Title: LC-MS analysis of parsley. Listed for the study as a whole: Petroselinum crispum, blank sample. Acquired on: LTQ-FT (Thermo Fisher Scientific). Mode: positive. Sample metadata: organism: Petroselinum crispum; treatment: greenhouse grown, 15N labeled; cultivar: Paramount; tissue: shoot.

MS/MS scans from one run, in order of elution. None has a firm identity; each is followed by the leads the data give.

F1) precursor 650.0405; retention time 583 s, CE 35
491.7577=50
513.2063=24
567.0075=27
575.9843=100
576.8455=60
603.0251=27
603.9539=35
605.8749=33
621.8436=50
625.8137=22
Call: Likely inorganic or metal-containing ion. Estimated probability 0.65. The spectrum may be mixed.

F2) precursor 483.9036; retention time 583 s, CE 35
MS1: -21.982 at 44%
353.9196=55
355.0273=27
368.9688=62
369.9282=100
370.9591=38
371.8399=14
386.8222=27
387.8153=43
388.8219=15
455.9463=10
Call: Likely inorganic or metal-containing ion. Estimated probability 0.65.

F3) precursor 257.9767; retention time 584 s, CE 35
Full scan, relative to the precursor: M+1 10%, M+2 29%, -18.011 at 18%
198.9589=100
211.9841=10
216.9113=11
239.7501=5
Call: Likely inorganic or metal-containing ion. Estimated probability 0.65.

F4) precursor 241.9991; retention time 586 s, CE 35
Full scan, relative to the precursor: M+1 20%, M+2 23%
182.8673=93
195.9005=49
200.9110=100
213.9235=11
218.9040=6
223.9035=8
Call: Likely inorganic or metal-containing ion. Estimated probability 0.65.

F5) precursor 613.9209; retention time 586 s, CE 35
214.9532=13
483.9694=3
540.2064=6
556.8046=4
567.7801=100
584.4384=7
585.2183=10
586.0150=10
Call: Likely inorganic or metal-containing ion. Estimated probability 0.65. The spectrum may be mixed.

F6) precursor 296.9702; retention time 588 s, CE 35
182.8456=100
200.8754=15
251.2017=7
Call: Likely inorganic or metal-containing ion. Estimated probability 0.65.

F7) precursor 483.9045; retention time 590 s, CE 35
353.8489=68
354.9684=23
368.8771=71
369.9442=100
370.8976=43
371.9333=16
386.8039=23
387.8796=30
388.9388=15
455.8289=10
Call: Likely inorganic or metal-containing ion. Estimated probability 0.65.

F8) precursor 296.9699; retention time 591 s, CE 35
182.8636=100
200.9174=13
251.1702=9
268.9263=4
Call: Likely inorganic or metal-containing ion. Estimated probability 0.65.

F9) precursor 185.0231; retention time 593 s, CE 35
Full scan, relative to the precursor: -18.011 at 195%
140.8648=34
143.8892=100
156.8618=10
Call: Likely inorganic or metal-containing ion. Estimated probability 0.65.

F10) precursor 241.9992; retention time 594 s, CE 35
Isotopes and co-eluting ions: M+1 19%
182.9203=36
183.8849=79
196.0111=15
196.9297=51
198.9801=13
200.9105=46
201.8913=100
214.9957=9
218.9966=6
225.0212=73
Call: Likely inorganic or metal-containing ion. Estimated probability 0.65.

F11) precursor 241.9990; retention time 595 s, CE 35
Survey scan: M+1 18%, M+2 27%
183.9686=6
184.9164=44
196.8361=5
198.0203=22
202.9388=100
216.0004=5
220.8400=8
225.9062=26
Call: Likely inorganic or metal-containing ion. Estimated probability 0.65.

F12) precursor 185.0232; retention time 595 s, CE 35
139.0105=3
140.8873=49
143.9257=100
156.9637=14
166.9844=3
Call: Likely inorganic or metal-containing ion. Estimated probability 0.65. The spectrum may be mixed.

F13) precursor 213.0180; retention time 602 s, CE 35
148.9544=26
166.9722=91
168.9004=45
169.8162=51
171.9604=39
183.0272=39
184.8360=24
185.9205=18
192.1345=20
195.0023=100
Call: Formula: undetermined. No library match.

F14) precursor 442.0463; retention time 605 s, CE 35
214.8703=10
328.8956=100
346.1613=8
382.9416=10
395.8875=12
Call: Likely inorganic or metal-containing ion. Estimated probability 0.65. The spectrum may be mixed.

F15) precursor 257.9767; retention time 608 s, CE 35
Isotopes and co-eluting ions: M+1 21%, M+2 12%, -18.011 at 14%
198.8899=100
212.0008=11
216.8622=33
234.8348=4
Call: Likely inorganic or metal-containing ion. Estimated probability 0.65.
